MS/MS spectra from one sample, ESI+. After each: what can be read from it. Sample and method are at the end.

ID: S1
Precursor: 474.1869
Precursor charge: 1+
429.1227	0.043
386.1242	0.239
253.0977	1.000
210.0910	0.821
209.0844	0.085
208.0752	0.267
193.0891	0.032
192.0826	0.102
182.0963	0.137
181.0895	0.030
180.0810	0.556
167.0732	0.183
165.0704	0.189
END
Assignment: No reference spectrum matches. No confident formula. Fragments with one fitting formula: 165.0704 C13H9+. Observed at 471 s.

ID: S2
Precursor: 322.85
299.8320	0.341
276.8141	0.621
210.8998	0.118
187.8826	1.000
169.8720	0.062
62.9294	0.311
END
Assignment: Reads as inorganic or metal-containing ion. Observed at 473 s.

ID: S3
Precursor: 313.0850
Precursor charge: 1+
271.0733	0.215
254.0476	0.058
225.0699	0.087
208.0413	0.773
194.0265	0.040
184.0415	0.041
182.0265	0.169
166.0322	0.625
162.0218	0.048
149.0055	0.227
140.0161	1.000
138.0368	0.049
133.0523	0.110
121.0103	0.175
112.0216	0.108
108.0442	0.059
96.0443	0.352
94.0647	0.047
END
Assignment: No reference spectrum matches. No confident formula. Fragments with one fitting formula: 108.0442 C6H6NO+, 96.0443 C5H6NO+. Observed at 476 s.

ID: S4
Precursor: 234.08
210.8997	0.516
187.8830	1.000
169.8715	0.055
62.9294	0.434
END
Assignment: Reads as inorganic or metal-containing ion. Observed at 475 s.

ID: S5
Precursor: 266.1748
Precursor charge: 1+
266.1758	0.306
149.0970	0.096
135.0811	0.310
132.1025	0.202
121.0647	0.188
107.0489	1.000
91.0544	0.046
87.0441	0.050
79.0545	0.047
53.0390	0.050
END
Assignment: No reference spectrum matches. No confident formula. Fragments with one fitting formula: 135.0811 C9H11O+, 132.1025 C6H14NO2+, 121.0647 C8H9O+, 107.0489 C7H7O+, 87.0441 C4H7O2+. Observed at 467 s.

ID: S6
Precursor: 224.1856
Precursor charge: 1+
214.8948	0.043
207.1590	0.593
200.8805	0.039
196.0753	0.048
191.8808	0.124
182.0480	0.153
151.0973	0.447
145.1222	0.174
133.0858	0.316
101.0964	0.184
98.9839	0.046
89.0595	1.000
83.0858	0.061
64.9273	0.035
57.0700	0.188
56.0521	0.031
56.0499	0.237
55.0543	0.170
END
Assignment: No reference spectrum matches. No confident formula. Observed at 466 s.

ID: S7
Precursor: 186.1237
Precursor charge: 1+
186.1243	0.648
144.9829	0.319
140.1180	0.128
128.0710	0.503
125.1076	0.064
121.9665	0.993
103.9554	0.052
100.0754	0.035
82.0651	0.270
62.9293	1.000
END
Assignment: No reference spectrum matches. No confident formula. Fragments with one fitting formula: 140.1180 C7H14N3+, 128.0710 C6H10NO2+, 125.1076 C7H13N2+, 82.0651 C5H8N+. Observed at 482 s.

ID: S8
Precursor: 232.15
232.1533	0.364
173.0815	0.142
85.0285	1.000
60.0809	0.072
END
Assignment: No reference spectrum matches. No confident formula. Observed at 480 s.

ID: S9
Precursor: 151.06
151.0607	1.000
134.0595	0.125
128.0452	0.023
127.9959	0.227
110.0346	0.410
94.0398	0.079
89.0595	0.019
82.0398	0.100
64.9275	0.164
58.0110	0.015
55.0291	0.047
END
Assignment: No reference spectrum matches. No confident formula. Fragments with one fitting formula: 110.0346 C4H4N3O+, 94.0398 C4H4N3+, 82.0398 C3H4N3+, 55.0291 C2H3N2+. Observed at 471 s.

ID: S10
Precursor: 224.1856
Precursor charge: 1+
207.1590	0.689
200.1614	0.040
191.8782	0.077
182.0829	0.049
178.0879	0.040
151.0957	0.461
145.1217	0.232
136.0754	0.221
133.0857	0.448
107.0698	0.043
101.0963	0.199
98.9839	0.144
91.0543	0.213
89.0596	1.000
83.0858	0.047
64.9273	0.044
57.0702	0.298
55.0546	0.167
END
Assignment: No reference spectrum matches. No confident formula. Observed at 482 s.

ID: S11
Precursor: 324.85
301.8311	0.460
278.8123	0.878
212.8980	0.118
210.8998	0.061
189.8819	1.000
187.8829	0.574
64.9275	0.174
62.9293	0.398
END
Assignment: Reads as inorganic or metal-containing ion. Observed at 470 s.

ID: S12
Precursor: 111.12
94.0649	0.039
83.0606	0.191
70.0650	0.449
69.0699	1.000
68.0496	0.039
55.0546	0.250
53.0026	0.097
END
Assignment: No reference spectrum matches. No confident formula. Observed at 472 s.

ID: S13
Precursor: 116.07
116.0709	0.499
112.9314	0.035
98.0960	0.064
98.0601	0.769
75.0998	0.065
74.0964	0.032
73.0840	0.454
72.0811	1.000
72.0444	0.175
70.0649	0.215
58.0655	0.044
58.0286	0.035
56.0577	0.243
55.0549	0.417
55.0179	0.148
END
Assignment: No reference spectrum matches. No confident formula. Fragments with one fitting formula: 98.0601 C5H8NO+, 72.0811 C4H10N+, 72.0444 C3H6NO+, 70.0649 C4H8N+, 55.0179 C3H3O+. Often a marker: 70.0649 (proline immonium); isomers are possible. Observed at 481 s.

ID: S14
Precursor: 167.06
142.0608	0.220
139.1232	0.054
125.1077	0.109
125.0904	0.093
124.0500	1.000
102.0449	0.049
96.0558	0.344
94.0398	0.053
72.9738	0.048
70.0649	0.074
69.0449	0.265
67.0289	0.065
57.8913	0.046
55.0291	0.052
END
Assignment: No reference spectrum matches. No confident formula. Observed at 471 s.

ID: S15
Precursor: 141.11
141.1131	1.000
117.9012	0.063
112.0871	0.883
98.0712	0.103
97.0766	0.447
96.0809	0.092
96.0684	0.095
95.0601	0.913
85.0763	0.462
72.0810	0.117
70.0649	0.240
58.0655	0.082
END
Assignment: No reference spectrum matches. No confident formula. Fragments with one fitting formula: 72.0810 C4H10N+, 58.0655 C3H8N+. Observed at 468 s.

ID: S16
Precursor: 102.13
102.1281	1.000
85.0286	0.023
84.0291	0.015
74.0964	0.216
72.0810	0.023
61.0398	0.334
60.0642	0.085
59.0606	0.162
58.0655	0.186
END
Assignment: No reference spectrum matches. No confident formula. Fragments with one fitting formula: 58.0655 C3H8N+. Observed at 468 s.

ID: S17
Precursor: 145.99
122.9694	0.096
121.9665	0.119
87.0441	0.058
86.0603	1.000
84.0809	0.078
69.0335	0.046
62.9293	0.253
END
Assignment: Reads as inorganic or metal-containing ion. A better scan would help confirm this. Observed at 482 s.

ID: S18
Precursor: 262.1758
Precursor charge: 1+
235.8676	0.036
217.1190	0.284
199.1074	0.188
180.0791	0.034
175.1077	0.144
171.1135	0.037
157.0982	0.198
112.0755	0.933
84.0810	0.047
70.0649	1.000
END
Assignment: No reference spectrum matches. No confident formula. Fragments with one fitting formula: 112.0755 C6H10NO+, 70.0649 C4H8N+. Often a marker: 70.0649 (proline immonium); isomers are possible. Observed at 478 s.

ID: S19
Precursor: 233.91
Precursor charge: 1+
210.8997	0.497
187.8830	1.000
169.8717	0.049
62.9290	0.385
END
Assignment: Reads as inorganic or metal-containing ion. Observed at 473 s.

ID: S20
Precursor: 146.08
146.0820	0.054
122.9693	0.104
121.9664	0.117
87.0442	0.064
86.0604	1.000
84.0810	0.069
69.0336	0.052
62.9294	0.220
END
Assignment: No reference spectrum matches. No confident formula. Fragments with one fitting formula: 87.0442 C4H7O2+, 86.0604 C4H8NO+, 84.0810 C5H10N+, 69.0336 C4H5O+. Observed at 480 s.

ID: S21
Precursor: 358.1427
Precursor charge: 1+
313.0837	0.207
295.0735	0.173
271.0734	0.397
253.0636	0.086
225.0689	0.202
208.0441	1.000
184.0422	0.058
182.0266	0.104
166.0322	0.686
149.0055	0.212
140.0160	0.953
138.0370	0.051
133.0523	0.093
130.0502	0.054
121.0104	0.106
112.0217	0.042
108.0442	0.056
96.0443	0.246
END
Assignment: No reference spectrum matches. No confident formula. Fragments with one fitting formula: 130.0502 C5H8NO3+, 108.0442 C6H6NO+, 96.0443 C5H6NO+. Observed at 478 s.

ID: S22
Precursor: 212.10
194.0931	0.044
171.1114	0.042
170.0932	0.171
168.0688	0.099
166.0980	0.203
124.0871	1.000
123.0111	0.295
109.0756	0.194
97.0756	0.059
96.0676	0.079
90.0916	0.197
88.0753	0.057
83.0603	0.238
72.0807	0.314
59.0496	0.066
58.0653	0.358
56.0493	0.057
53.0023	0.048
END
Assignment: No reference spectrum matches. No confident formula. Fragments with one fitting formula: 97.0756 C5H9N2+, 90.0916 C4H12NO+, 88.0753 C4H10NO+, 83.0603 C4H7N2+, 72.0807 C4H10N+, 59.0496 C3H7O+, 58.0653 C3H8N+, 56.0493 C3H6N+. Observed at 465 s.

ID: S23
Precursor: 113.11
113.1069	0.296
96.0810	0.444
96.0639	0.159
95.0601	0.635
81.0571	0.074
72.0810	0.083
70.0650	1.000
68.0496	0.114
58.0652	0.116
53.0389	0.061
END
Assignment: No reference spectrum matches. No confident formula. Observed at 478 s.

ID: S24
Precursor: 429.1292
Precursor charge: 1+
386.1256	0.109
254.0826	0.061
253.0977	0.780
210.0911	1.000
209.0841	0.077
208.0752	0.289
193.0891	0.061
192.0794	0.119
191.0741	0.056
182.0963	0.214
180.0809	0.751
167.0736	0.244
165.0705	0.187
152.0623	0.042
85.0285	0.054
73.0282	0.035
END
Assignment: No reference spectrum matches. No confident formula. Fragments with one fitting formula: 165.0705 C13H9+, 85.0285 C4H5O2+. Observed at 466 s.

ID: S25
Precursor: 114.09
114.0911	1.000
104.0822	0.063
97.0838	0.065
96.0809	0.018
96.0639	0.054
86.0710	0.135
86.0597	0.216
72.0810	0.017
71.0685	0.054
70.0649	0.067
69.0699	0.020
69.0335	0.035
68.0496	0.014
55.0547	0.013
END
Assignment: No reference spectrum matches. No confident formula. Fragments with one fitting formula: 96.0809 C6H10N+, 86.0710 C3H8N3+, 86.0597 C4H8NO+, 72.0810 C4H10N+, 70.0649 C4H8N+, 69.0699 C5H9+, 69.0335 C4H5O+, 68.0496 C4H6N+, 55.0547 C4H7+. Often a marker: 70.0649 (proline immonium); isomers are possible. Observed at 479 s.

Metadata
Organism or sample type: Homo sapiens
Acquired on: Q Exactive
Preparation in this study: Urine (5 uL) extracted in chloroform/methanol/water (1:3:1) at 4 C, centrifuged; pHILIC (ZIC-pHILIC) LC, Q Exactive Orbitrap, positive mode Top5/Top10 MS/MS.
Method: pHILIC, Q Exactive, positive mode MS/MS
Extract: chloroform/methanol/water (1:3:1)
Clinical group: resistant hypertension patients
Material: urine
Smoking: ExSmoker
Data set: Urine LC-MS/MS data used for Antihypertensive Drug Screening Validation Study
